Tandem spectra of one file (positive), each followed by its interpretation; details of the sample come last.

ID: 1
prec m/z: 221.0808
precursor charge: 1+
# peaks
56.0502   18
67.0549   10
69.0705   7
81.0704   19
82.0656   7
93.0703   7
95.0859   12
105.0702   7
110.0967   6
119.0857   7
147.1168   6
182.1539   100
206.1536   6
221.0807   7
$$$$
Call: Assigned ions: 81.0704 C6H9+, 67.0549 C5H7+. Best ion formula, uncertain: C12H13O4+. Much of the strong signal is not assigned to this ion. RT 4.1 min.

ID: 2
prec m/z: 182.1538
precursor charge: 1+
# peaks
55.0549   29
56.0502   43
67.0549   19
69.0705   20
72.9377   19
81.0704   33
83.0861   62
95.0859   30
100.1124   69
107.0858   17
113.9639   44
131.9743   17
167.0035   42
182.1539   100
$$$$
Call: Fragments: 100.1124 C6H14N+, 83.0861 C6H11+, 56.0502 C3H6N+. Best ion formula, uncertain: C11H20NO+. RT 4.1 min.

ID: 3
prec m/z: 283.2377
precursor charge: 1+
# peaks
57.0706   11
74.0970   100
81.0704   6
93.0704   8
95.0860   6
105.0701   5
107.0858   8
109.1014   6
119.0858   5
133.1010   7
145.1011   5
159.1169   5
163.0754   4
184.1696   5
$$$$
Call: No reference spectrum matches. Tentative formulas, best first: C16H31N2O2+ (75% of fragment height). Small ions: 107.0858 C8H11+, 93.0704 C7H9+, 74.0970 C4H12N+. RT 4.1 min.

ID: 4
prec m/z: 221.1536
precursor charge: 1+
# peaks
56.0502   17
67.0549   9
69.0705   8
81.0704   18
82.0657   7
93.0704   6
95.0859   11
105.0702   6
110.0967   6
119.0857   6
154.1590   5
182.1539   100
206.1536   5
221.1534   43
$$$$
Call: Assigned ions: 119.0857 C9H11+, 105.0702 C8H9+, 95.0859 C7H11+, 81.0704 C6H9+, 69.0705 C5H9+, 67.0549 C5H7+. The ion is C14H21O2+. Much of the strong signal is not assigned to this ion. RT 4.1 min.

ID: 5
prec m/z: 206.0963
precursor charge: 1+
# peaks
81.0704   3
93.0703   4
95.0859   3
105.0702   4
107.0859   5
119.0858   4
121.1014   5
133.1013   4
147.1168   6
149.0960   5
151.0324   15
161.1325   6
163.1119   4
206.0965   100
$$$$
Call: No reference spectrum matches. No formula scored well. Small ions: 95.0859 C7H11+, 81.0704 C6H9+. RT 4.0 min.

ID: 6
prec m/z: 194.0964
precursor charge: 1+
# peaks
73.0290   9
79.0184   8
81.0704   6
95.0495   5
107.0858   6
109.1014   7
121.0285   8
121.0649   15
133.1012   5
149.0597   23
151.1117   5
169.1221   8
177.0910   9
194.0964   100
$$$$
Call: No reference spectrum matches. No formula scored well. RT 4.0 min.

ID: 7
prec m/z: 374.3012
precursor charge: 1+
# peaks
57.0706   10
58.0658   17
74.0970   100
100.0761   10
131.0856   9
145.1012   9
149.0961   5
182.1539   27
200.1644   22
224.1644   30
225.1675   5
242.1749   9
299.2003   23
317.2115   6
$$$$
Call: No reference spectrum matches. Tentative formulas, best first: C19H40N3O4+ (53% of fragment height). Small ions: 149.0961 C10H13O+, 100.0761 C5H10NO+, 74.0970 C4H12N+. RT 4.1 min.

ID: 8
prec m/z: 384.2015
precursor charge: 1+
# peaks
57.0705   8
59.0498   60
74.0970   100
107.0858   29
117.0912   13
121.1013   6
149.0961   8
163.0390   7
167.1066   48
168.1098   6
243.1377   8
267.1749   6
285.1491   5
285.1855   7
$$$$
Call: Fragment formulas: 74.0970 C4H12N+, 59.0498 C3H7O+. Best ion formula, uncertain: C19H30NO7+. RT 4.0 min.

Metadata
Source given for the study: environmental samples
Mass spectrometer: Q Exactive HF
Preparation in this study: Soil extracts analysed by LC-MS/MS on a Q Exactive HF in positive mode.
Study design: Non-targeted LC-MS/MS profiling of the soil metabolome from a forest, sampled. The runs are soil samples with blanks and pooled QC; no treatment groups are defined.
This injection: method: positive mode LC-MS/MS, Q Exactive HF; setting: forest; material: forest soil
Project: Tuebingen Forest Soil Meta-Metabolome
Tags: Soil, Meta-Metabolome
